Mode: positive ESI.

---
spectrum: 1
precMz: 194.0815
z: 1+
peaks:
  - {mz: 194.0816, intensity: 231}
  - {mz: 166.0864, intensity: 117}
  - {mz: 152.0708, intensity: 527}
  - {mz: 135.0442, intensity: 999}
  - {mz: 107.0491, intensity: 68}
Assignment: C10H12NO3+; most likely C10H11NO3 as [M+H]+. No structure assigned. (p = 0.90). tR 83 s.
Chance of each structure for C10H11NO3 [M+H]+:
- N-acetyldopamine quinone methide, CC(=O)NCC=C1C=CC(=O)C(O)=C1, p=14%
- N-acetyl-alpha-phenylglycine, CC(=O)NC(C(=O)O)c1ccccc1, p=6%
- N-acetyldopamine quinone, CC(=O)NCCC1=CC(=O)C(=O)C=C1, p=5%
- not listed, p=75%
Peak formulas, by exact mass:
- m/z 194.0816 precursor
- m/z 166.0864 C9H12NO2+ (loss of CO)
- m/z 152.0708 C8H10NO2+ (loss of C2H2O)
- m/z 135.0442 C8H7O2+ (loss of C2H5NO)
- m/z 107.0491 C7H7O+ (loss of C3H5NO2)

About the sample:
Organism: Cucumis melo
Mass spectrometer: Q Exactive
Treatment: Pseudomonas 3610
Material: leaf 6
Project: bacterized plants
